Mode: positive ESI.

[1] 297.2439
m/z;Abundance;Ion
279.2295;100;C18H31O2+ (H2O lost)
297.2410;87;precursor
139.1107;52;C9H15O+ (C9H18O2 lost)
81.0702;31;C6H9+
155.1093;28;
261.2193;23;C18H29O+ (2 H2O lost)
231.1362;23;
93.0705;21;C7H9+
109.1028;21;C8H13+ (C10H20O3 lost)
280.2334;20;
123.1157;18;C9H15+ (C9H18O3 lost)
95.0880;18;
237.1983;18;
223.0964;16;
105.0672;15;
133.0704;15;
279.1985;15;
83.0498;14;C5H7O+
183.1380;14;C11H19O2+ (C7H14O lost)
159.1225;13;
239.2582;13;
135.1191;12;
161.1331;12;C12H17+ (C6H16O3 lost)
208.1760;12;
234.1133;12;
260.1401;12;
191.1427;11;
215.1739;11;
Result: Best ion formula, uncertain: C18H33O3+. (p = 0.86). RT 6.1 min.

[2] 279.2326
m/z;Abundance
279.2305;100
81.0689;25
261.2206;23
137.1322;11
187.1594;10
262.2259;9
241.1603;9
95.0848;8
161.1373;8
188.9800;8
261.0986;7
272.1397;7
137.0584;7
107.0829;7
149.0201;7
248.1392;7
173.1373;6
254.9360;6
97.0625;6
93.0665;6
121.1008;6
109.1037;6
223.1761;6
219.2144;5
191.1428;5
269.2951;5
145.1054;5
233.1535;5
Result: The ion is C18H31O2+. RT 6.1 min.

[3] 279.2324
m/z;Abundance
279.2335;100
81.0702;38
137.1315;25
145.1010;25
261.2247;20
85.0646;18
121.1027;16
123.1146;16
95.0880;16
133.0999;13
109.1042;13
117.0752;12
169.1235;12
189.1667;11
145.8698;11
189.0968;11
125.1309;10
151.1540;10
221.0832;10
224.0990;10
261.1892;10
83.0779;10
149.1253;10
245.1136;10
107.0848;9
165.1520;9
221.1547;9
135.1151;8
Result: The ion is C18H31O2+. RT 6.1 min.

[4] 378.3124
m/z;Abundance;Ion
378.3117;100;precursor
305.2939;31;C20H37N2+ (C2H3NO2 lost)
332.3032;18;C21H38N3+ (CH2O2 lost)
334.3220;10;C21H40N3+ (CO2 lost)
333.2996;5;
306.2940;5;
110.0766;2;
318.3058;2;
301.2121;2;
195.0107;2;
189.1297;2;
337.7612;1;
361.2797;1;
240.2800;1;
311.7096;1;
174.0035;1;
362.3144;1;
317.2989;1;
335.3278;1;
353.2139;1;
220.1877;1;
371.2189;1;
202.1090;1;
235.0888;1;
304.2804;1;
300.8019;1;
359.1247;1;
253.9230;1;
Result: C22H40N3O2+; most likely C22H39N3O2 as [M+H]+. No structure assigned. Class: Carboxylic acids and derivatives. This scan alone may not settle the call. (p = 0.90). RT 6.1 min.
Ranked candidates for C22H39N3O2 [M+H]+: 17% CCCCCCCCCCCCCCCC1NC(C(=O)O)Cc2[nH]cnc21 (in silico); 83% other

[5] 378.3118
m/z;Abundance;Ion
378.3115;100;precursor
305.2936;28;C20H37N2+ (C2H3NO2 lost)
332.3057;13;C21H38N3+ (CH2O2 lost)
334.3199;9;C21H40N3+ (CO2 lost)
306.2948;6;
333.3150;3;
346.0829;2;
368.9253;2;
318.8202;1;
151.0444;1;
241.0706;1;
304.2796;1;
358.2926;1;
339.2337;1;
376.2845;1;
245.0544;1;
347.7898;1;
357.2030;1;
109.0776;1;C6H9N2+
113.9626;1;
376.0835;1;
120.0152;1;
299.0896;1;
252.0118;1;
247.2369;1;
266.2874;1;
361.2016;1;
163.0058;1;
Result: C22H40N3O2+; most likely C22H39N3O2 as [M+H]+. No structure assigned. Class: Carboxylic acids and derivatives. (p = 0.90). RT 6.1 min.
Ranked candidates for C22H39N3O2 [M+H]+: 19% CCCCCCCCCCCCCCCC1NC(C(=O)O)Cc2[nH]cnc21 (in silico); 81% other

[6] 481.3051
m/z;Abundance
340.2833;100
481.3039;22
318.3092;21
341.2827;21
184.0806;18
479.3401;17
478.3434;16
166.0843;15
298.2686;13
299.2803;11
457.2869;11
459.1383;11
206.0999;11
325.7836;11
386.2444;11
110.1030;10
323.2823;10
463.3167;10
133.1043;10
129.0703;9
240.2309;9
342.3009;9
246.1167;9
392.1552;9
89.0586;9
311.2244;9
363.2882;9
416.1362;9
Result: Mass differences fit C2H8NO4P to 340.2833. Low-mass fragments fit 129.0703 C10H9+, 89.0586 C4H9O2+. RT 6.1 min.

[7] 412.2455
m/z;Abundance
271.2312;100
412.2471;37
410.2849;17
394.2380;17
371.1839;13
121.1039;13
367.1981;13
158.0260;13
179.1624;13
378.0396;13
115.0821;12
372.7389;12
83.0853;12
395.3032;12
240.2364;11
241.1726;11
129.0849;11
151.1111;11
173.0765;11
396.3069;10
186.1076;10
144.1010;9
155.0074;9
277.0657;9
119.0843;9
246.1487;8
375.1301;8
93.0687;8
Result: Best ion formula, uncertain: C18H39NO7P+. This scan alone may not settle the call. Some main peaks are unassigned, so the spectrum may be mixed. RT 6.2 min.

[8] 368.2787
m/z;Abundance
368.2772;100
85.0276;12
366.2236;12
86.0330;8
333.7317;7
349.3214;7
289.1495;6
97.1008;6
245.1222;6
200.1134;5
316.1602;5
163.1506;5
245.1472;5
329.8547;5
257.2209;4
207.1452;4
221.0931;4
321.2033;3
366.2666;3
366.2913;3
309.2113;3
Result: Best ion formula, uncertain: C21H38NO4+. This scan alone may not settle the call. RT 6.2 min.

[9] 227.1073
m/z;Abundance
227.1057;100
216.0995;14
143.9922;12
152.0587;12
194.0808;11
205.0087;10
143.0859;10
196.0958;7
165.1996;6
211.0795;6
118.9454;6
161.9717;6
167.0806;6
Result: The ion is C15H15O2+. This scan alone may not settle the call. RT 6.2 min.

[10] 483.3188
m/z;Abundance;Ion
342.3018;100;C20H40NO3+ (C2H8NO4P lost)
343.3063;17;
483.3140;17;precursor
282.2787;12;C18H36NO+
306.2763;6;C20H36NO+ (C2H12NO6P lost)
325.2914;4;
264.2681;4;
102.0499;3;
340.1602;3;
367.1524;3;
142.0267;3;
265.2567;3;
Result: Probably PE-Cer 20:0;O3, C22H47N2O7P, as [M+H]+. (p = 0.76). RT 6.4 min.

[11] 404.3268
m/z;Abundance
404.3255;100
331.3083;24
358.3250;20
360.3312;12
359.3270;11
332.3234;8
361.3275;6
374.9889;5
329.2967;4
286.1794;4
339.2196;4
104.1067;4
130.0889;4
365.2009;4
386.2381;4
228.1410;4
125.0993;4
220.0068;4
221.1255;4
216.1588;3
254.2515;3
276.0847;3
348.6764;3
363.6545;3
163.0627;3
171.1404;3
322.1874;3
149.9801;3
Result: The ion is C24H42N3O2+. This scan alone may not settle the call. RT 6.4 min.

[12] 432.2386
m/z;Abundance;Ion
119.0856;100;C9H11+
415.2093;39;C24H31O6+ (NH3 lost)
135.0800;35;C9H11O+
120.0884;15;
367.1465;12;
281.1433;11;
107.0861;8;C8H11+
428.2053;6;
419.2015;6;
367.6503;6;
300.1102;6;
305.0248;4;
166.0411;4;
282.1446;4;
147.0722;4;
161.0978;4;
189.0146;4;
430.2323;4;
141.0960;3;
229.1865;3;
303.1293;3;
419.3105;3;
115.0316;3;
259.1732;3;
175.0453;3;
406.0064;3;
275.1797;3;
321.1602;3;
Result: Best ion formula, uncertain: C24H34NO6+. (p = 0.80). RT 6.4 min.

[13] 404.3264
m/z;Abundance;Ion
404.3253;100;precursor
331.3099;29;C22H39N2+ (C2H3NO2 lost)
360.3379;17;C23H42N3+ (CO2 lost)
358.3204;15;C23H40N3+ (CH2O2 lost)
359.3260;10;
119.0850;5;C9H11+
329.3290;4;
402.2514;3;
131.1185;3;C6H15N2O+
332.2384;3;
387.2220;3;
76.0364;3;
166.0621;3;C7H8N3O2+
285.0712;3;
359.1981;3;
156.0767;3;C6H10N3O2+
255.2007;3;
177.1420;2;
217.0984;2;C12H13N2O2+ (C12H29N lost)
254.2517;2;
117.0719;2;
361.3367;2;
152.0672;2;
241.0732;2;
292.0026;2;
383.1630;2;
387.1880;2;
401.2173;2;
Result: C24H42N3O2+; most likely C24H41N3O2 as [M+H]+. No structure assigned. Class: Carboxylic acids and derivatives. This scan alone may not settle the call. (p = 0.90). RT 6.4 min.
Ranked candidates for C24H41N3O2 [M+H]+: 18% CCCCCCCCC=CCCCCCCCC1NC(C(=O)O)Cc2[nH]cnc21 (in silico); 82% other

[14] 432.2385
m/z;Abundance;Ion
119.0847;100;C9H11+
415.2144;42;C24H31O6+ (NH3 lost)
135.0810;26;C9H11O+
281.1386;14;C15H21O5+ (C9H13NO lost)
419.7061;10;
121.0997;7;C9H13+
419.1936;7;
147.1144;7;
120.0864;5;
175.0469;5;
416.2091;5;C23H30NO6+ (CH4 lost)
91.0554;4;C7H7+
170.1987;4;
205.0010;4;
429.4506;4;
81.0713;4;
199.1489;4;
215.1789;4;
282.1482;4;
162.0962;4;
119.1349;3;
133.0759;3;
267.1798;3;
300.1152;3;
367.1502;3;
370.7397;3;
166.0383;3;
223.9495;3;
Result: Best ion formula, uncertain: C24H34NO6+. (p = 0.83). RT 6.4 min.

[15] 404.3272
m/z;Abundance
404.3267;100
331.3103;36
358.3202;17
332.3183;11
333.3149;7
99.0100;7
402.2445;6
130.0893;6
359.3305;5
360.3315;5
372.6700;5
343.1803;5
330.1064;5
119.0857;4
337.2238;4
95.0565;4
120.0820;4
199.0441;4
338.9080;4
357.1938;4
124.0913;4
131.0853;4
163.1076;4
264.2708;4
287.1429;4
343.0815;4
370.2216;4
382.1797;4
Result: The ion is C24H42N3O2+. This scan alone may not settle the call. RT 6.4 min.

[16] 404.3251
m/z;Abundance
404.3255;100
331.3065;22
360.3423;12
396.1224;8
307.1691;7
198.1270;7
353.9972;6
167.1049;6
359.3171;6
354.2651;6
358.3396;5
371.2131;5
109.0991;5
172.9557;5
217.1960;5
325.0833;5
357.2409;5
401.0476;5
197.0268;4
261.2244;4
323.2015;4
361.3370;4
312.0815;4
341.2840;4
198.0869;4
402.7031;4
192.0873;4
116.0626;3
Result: Best ion formula, uncertain: C24H42N3O2+. This scan alone may not settle the call. RT 6.5 min.

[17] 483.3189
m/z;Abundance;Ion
342.3004;100;C20H40NO3+ (C2H8NO4P lost)
324.2917;20;C20H38NO2+ (C2H10NO5P lost)
300.2886;12;C18H38NO2+ (C4H10NO5P lost)
264.2745;12;
204.1000;10;C12H14NO2+
340.0240;10;
177.0067;9;C4H6N2O4P+
343.3015;9;
437.2710;8;
483.3120;8;
232.0204;8;
481.3580;8;
146.0484;7;
219.0067;7;
321.0807;7;
481.2737;7;
283.2784;6;
418.7272;6;
441.2666;6;
216.1391;6;C14H18NO+
415.2076;6;
243.0814;6;
342.2510;6;
436.2292;6;
119.0823;6;C4H11N2O2+
155.1128;6;
166.0420;6;
135.1210;5;
Result: Best ion formula, uncertain: C22H48N2O7P+. This scan alone may not settle the call. (p = 0.90). RT 6.5 min.

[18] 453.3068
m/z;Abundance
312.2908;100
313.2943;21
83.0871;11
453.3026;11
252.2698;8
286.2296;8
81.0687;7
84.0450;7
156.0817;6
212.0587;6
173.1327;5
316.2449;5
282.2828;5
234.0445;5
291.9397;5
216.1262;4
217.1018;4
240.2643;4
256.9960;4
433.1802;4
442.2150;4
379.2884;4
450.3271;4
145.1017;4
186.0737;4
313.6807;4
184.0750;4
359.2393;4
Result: Mass differences fit C2H8NO4P to 312.2908. Low-mass fragments fit 84.0450 C4H6NO+, 83.0871 C6H11+. RT 6.5 min.

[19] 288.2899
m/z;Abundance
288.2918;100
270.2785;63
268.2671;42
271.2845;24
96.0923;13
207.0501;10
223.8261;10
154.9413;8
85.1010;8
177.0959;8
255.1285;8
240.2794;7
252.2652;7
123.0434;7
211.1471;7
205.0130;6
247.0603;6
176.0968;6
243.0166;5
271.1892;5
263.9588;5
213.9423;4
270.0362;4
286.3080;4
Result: Best ion formula, uncertain: C17H38NO2+. RT 6.6 min.

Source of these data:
Organism or sample type: Mus musculus
Instrument: maXis
Preparation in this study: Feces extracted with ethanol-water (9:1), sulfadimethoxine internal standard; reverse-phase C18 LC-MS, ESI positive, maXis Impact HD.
This injection: extract: ethanol-water (9:1); time: 6 months; antibiotics: none; method: reverse phase C18, ESI positive, maXis Impact HD; treatment: normal chow diet; strain: C57Bl/6; material: feces; health: NASH, HCC
Data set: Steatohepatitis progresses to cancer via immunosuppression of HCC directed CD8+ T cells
